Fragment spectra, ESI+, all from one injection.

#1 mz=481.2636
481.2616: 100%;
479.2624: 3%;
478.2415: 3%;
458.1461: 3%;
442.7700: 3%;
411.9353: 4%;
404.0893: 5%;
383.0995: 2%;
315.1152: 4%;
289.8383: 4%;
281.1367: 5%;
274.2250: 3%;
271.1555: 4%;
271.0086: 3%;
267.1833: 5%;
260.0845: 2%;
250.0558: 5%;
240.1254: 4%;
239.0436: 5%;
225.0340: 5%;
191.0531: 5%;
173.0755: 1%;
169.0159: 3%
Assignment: Ion formula probably C20H42NaO11+. Another ion of the same compound would help confirm this. RT 2.4 min.

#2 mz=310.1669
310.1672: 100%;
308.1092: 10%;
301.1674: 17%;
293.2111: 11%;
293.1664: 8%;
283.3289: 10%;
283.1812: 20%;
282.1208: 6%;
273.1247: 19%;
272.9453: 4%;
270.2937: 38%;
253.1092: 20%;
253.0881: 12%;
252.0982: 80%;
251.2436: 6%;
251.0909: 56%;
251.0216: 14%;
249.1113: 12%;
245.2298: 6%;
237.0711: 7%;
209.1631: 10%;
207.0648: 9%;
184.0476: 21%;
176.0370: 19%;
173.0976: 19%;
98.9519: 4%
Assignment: Ion formula probably C16H24NO5+. This scan alone may not settle the call. RT 2.4 min.

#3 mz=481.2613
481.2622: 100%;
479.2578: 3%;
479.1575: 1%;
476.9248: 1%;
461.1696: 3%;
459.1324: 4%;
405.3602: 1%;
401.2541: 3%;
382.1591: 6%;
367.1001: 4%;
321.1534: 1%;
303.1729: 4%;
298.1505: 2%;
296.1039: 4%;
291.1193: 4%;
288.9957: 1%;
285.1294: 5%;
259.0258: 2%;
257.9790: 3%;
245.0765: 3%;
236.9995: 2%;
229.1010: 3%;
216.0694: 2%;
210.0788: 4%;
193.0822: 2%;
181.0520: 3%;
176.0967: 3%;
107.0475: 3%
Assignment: Ion formula probably C20H42NaO11+. Another ion of the same compound would help confirm this. RT 2.4 min.

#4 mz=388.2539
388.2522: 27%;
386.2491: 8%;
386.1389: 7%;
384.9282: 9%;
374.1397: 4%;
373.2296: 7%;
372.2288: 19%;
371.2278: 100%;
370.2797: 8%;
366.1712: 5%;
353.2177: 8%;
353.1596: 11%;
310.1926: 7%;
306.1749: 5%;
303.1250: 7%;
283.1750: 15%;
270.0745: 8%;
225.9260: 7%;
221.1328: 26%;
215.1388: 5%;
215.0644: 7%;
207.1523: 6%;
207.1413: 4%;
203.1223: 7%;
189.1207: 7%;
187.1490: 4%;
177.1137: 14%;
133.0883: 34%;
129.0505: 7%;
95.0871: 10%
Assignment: Ion formula probably C20H35N3NaO3+. This scan alone may not settle the call. RT 2.3 min.
Fragment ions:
- 221.1328 C17H17+ (loss of C3H18N3NaO3)
- 371.2278 C20H32N2NaO3+ (loss of NH3)
Chance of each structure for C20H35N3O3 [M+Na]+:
- 0.12 CCOC(=O)N1CCCC(N2CCC(C(=O)NC3(C)CCC3)CC2)CC1
- 0.04 C14:0 N-Acyl Histidine, CCCCCCCCCCCCCC(=O)NC(Cc1cnc[nH]1)C(=O)O
- 0.84 none of these

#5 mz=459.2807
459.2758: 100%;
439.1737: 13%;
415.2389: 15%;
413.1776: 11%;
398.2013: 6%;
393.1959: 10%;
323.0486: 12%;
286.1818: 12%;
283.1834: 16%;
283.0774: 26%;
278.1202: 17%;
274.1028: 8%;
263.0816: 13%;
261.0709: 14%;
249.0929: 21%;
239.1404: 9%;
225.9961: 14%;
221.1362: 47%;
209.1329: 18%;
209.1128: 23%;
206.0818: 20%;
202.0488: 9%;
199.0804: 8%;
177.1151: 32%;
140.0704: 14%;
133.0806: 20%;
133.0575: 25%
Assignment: Ion formula C20H43O11+; adduct and structure open. This scan alone may not settle the call. Some main peaks are unassigned, so the spectrum may be mixed. RT 2.4 min.

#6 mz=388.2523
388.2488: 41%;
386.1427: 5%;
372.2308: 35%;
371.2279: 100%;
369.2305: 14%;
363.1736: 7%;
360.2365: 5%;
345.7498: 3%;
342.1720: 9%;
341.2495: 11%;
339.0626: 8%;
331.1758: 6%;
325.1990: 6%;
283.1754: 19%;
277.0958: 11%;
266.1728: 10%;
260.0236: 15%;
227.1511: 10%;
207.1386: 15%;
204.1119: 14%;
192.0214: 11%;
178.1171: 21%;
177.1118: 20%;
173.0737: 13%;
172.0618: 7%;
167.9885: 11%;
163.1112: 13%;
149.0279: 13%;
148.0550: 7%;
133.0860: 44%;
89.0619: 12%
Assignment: Ion formula probably C16H38NO9+. Another ion of the same compound would help confirm this. RT 2.3 min.
Fragment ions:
- 133.0860 C6H13O3+
- 163.1112 C11H15O+
- 177.1118 C8H17O4+
- 207.1386 C13H19O2+ (loss of C3H19NO7)
- 283.1754 C12H27O7+ (loss of C4H11NO2)
- 371.2279 C16H35O9+ (loss of NH3)
- 388.2488 C16H38NO9+ precursor

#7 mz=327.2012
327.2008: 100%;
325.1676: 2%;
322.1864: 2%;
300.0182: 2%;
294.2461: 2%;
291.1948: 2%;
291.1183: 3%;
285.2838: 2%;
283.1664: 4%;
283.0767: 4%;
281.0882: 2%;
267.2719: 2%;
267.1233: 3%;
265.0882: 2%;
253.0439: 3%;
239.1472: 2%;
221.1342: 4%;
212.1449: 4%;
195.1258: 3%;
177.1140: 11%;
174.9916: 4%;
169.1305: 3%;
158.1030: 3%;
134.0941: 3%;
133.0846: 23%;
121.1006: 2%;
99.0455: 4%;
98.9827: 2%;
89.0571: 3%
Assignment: Tentatively heptaethylene glycol, OCCOCCOCCOCCOCCOCCOCCO (C14H30O8, [M+H]+). RT 2.3 min.

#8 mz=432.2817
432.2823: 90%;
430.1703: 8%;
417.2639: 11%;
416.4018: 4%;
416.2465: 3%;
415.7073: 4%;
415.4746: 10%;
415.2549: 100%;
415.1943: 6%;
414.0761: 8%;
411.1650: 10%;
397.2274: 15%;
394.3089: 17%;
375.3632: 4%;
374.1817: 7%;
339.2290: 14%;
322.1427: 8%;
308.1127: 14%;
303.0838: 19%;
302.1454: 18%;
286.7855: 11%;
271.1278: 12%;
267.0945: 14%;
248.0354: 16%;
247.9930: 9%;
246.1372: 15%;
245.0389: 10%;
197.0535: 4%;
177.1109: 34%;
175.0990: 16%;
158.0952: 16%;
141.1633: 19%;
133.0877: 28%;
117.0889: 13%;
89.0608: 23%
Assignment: Ion formula probably C18H42NO10+. This spectrum alone may not be enough to confirm it. RT 2.3 min.
Fragment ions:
- 89.0608 C4H9O2+
- 141.1633 C10H21+
- 158.0952 C11H12N+
- 177.1109 C8H17O4+
- 302.1454 C10H24NO9+ (loss of C8H18O)
- 415.2549 C18H39O10+ (loss of NH3)
- 432.2823 C18H42NO10+ precursor

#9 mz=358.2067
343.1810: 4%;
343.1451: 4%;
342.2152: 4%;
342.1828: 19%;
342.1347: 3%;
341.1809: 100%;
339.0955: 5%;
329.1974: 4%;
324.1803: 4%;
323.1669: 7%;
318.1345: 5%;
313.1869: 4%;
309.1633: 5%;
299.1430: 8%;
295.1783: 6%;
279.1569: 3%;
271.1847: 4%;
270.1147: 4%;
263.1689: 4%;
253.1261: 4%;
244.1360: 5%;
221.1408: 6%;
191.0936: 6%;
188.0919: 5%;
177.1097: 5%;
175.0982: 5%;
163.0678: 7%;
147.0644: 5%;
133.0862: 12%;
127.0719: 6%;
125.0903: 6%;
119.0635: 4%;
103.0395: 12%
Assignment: Likely formula C15H27N5O5 ([M+H]+, ion C15H28N5O5+). This scan alone may not settle the call. RT 2.3 min.
Fragment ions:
- 103.0395 C4H7O3+
- 133.0862 C6H13O3+
- 147.0644 C6H11O4+
- 175.0982 C9H11N4+ (loss of C6H17NO5)
- 263.1689 C10H23N4O4+ (loss of C5H5NO)
- 295.1783 C14H23N4O3+ (loss of CH5NO2)
- 341.1809 C15H25N4O5+ (loss of NH3)
Chance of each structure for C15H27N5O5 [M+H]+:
- 0.11 CC(C)=CCN(CC1CCOC1)C(=N[N+](=O)[O-])N(C)CC(N)C(=O)O
- 0.89 none of these

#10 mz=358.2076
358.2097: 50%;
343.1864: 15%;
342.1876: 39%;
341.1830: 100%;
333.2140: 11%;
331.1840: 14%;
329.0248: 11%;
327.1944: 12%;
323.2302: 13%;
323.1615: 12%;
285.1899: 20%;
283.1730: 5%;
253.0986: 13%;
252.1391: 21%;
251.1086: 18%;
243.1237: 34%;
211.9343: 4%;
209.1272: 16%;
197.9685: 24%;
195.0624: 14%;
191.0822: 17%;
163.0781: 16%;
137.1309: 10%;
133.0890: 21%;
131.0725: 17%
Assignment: Ion formula C15H28N5O5+; adduct and structure open. This scan alone may not settle the call. RT 2.3 min.
Fragment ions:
- 137.1309 C10H17+
- 191.0822 C10H11N2O2+ (loss of C5H17N3O3)
- 209.1272 C11H17N2O2+ (loss of C4H11N3O3)
- 285.1899 C13H25N4O3+ (loss of C2H3NO2)
- 341.1830 C15H25N4O5+ (loss of NH3)
- 358.2097 C15H28N5O5+ precursor

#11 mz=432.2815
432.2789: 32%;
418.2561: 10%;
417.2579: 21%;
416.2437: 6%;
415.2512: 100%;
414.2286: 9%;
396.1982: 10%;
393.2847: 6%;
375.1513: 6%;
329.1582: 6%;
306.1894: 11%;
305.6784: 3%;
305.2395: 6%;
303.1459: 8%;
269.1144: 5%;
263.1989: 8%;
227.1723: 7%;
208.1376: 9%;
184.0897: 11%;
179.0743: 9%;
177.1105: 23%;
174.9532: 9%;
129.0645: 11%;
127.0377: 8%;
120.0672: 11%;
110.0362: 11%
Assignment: [M+NH4]+ of C18H38O10, probably Nonaethylene glycol, OCCOCCOCCOCCOCCOCCOCCOCCOCCO. This scan alone may not settle the call. RT 2.3 min.
Fragment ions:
- 127.0377 C6H7O3+
- 177.1105 C8H17O4+ (piece *CCOCCOCCOCCO)
- 415.2512 C18H39O10+ (loss of NH3)
- 432.2789 C18H42NO10+ precursor
Chance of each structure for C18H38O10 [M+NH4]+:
- 0.71 Nonaethylene glycol, OCCOCCOCCOCCOCCOCCOCCOCCOCCO
- 0.29 none of these

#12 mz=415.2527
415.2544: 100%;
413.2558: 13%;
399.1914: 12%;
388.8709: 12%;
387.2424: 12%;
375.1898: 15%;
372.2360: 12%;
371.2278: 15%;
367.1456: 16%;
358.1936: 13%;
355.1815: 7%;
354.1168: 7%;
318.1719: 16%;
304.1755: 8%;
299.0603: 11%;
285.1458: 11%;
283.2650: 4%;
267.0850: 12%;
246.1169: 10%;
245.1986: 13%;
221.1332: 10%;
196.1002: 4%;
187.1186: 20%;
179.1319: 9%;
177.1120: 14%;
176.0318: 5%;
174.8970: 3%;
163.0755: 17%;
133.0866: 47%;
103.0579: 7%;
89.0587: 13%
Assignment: Likely Nonaethylene glycol, OCCOCCOCCOCCOCCOCCOCCOCCOCCO or a close isomer (C18H38O10, [M+H]+). RT 2.4 min.

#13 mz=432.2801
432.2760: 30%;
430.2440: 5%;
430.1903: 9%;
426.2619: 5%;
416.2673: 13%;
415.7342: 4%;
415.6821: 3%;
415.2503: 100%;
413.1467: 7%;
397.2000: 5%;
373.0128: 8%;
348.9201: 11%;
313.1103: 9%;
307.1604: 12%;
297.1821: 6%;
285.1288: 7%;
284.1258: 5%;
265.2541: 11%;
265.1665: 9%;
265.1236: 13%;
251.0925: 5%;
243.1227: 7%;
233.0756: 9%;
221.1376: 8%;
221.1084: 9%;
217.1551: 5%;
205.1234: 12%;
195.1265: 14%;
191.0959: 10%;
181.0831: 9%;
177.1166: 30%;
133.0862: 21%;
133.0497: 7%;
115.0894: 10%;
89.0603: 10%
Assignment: Ion formula probably C18H42NO10+. Another ion of the same compound would help confirm this. RT 2.3 min.
Fragment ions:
- 89.0603 C4H9O2+
- 133.0497 C5H9O4+
- 133.0862 C6H13O3+
- 205.1234 C13H17O2+
- 221.1376 C10H21O5+
- 415.2503 C18H39O10+ (loss of NH3)
- 432.2760 C18H42NO10+ precursor

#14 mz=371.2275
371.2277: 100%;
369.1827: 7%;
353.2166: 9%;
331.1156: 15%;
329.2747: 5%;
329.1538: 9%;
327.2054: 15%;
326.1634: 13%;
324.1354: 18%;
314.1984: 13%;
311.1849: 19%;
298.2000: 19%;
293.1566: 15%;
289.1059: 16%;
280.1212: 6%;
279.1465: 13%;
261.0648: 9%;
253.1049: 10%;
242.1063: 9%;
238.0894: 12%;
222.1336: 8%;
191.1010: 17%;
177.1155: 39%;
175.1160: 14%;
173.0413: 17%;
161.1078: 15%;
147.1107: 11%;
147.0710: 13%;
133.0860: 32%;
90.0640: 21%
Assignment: Ion formula C16H35O9+; adduct and structure open. This scan alone may not settle the call. Some main peaks are unassigned, so the spectrum may be mixed. RT 2.3 min.

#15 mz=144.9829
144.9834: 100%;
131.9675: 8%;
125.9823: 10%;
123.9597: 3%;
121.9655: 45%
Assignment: Ion formula C5H2N2NaS+; adduct and structure open. RT 2.3 min.

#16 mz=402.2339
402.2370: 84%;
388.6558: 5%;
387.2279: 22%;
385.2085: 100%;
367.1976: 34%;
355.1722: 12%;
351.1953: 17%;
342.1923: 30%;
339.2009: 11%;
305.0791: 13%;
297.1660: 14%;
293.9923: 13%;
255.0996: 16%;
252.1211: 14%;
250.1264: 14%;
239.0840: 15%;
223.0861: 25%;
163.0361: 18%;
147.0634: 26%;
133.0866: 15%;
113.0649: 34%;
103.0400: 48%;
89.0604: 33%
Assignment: Precursor loses NH3 to 385.2085, H2O + NH3 to 367.1976. Low-mass fragments fit 89.0604 C4H9O2+. Commonly read as 89.0604 (polyethylene glycol unit), though other structures fit. Tentative formulas, best first: C20H33N3NaO4+, score 0.13. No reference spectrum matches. RT 2.4 min.

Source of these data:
Organism: Homo sapiens
MS platform: maXis
Preparation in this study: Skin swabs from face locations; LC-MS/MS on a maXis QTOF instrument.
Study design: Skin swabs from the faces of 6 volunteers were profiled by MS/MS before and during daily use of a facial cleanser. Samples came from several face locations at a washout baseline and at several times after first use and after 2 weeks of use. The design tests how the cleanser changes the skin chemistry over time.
Treatment: Colgate facial cleanser
Time: day 14, 84 hours after use
Material: facial skin swab
Project: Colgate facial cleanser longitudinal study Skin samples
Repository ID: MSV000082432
